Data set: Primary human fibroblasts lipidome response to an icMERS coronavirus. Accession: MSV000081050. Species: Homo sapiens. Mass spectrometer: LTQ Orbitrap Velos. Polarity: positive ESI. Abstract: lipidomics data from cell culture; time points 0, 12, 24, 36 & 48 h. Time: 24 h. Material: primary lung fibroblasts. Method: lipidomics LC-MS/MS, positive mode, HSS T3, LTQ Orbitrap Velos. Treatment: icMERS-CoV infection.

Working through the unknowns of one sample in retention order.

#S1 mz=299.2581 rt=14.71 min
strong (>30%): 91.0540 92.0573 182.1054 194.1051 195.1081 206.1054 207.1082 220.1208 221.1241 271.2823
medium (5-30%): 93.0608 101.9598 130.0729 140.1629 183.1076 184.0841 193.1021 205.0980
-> Ion formula probably C18H35O3+. This scan alone may not settle the call.

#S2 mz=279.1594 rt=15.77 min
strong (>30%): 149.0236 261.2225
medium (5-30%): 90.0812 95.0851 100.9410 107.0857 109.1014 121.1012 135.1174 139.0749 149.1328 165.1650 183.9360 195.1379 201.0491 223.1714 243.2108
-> Peaks explained: 195.1379 C12H19O2+, 149.0236 C8H5O3+, 109.1014 C8H13+. Likely formula C16H22O4 ([M+H]+, ion C16H23O4+). Class: Benzene and substituted derivatives.
Possible structures for C16H22O4 [M+H]+ (probability): 13% Dibutyl phthalate, CCCCOC(=O)c1ccccc1C(=O)OCCCC; 3% Diisobutyl phthalate, CC(C)COC(=O)c1ccccc1C(=O)OCC(C)C; 84% none of these

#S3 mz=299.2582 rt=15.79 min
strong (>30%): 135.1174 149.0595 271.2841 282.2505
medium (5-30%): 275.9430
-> Ion formula probably C18H35O3+.

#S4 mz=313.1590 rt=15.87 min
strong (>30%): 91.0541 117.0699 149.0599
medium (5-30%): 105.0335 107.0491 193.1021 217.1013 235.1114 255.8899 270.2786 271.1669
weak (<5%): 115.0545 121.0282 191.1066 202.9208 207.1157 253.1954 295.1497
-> Precursor loses C6H6 to 235.1114. Ion formula probably C23H21O+. The call may need more than this one scan.
Possible structures for C23H20O [M+H]+ (probability): 11% 1,3,5-triphenylpent-4-en-1-one, O=C(CC(C=Cc1ccccc1)c1ccccc1)c1ccccc1; 89% none of these

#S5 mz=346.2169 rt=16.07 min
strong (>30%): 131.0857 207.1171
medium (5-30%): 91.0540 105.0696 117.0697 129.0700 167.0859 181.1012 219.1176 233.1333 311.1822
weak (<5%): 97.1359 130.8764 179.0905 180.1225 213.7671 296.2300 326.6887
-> Ion formula probably C24H28NO+.

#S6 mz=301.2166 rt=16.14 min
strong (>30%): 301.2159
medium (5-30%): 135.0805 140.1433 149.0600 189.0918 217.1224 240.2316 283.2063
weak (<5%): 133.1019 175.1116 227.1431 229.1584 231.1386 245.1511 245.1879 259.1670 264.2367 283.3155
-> Precursor loses H2O to 283.2063. Likely formula C20H28O2 ([M+H]+, ion C20H29O2+). This scan alone may not settle the call.

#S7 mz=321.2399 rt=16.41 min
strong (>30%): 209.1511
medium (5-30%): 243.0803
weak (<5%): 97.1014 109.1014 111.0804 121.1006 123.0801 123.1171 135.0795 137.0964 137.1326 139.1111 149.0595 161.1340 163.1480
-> Ion formula probably C18H34NaO3+.

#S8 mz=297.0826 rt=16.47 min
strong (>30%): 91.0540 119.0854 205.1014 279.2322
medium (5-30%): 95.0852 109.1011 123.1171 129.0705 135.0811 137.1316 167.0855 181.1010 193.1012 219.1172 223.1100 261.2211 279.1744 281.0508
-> Small ions: 119.0854 C9H11+, 95.0852 C7H11+, 91.0540 C7H7+. No formula scored well. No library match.

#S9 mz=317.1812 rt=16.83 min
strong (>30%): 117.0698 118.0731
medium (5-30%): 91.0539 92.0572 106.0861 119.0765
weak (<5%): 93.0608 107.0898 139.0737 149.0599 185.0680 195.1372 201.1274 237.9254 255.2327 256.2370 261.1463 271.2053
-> Small ions: 117.0698 C9H9+, 106.0861 C4H12NO2+, 91.0539 C7H7+. No formula scored well. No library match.

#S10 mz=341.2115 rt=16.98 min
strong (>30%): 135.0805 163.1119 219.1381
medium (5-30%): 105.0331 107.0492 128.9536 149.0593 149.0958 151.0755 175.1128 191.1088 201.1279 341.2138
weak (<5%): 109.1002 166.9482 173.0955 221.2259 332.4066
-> Assigned ions: 219.1381 C14H19O2+, 163.1119 C11H15O+, 151.0755 C9H11O2+, 135.0805 C9H11O+. Likely formula C22H28O3 ([M+H]+, ion C22H29O3+).

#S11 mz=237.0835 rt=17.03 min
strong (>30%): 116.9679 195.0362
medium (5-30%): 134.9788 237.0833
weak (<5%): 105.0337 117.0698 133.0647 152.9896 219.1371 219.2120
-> Reads as calcium adduct ion (CaC8H21O3S+).

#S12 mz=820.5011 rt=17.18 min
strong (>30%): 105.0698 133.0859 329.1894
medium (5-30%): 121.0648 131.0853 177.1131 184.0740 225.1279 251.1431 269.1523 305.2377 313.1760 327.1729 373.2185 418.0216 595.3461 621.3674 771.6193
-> Small ions: 133.0859 C6H13O3+, 131.0853 C10H11+, 105.0698 C8H9+. No formula scored well. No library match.

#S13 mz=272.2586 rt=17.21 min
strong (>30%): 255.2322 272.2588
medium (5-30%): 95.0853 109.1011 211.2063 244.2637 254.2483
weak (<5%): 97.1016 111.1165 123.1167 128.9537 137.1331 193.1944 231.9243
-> Precursor loses NH3 to 255.2322, H2O to 254.2483, CO to 244.2637. Likely formula C16H33NO2 ([M+H]+, ion C16H34NO2+). Class: Organonitrogen compounds.
Possible structures for C16H33NO2 [M+H]+ (probability): 17% Myristoyl Ethanolamide, CCCCCCCCCCCCCC(=O)NCCO; 83% none of these

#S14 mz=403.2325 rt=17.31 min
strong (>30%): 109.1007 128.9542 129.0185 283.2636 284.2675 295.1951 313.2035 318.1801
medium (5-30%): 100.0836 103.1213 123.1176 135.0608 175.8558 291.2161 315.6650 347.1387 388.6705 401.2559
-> Main product ions: 291.2161 C15H31O5+, 129.0185 C5H5O4+, 123.1176 C9H15+, 109.1007 C8H13+. Ion formula probably C20H35O8+.

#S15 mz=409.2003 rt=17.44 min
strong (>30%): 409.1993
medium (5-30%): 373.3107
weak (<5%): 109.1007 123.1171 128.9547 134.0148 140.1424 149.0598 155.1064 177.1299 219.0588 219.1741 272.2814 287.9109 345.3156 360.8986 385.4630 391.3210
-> Small ions: 123.1171 C9H15+, 109.1007 C8H13+. No formula scored well. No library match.
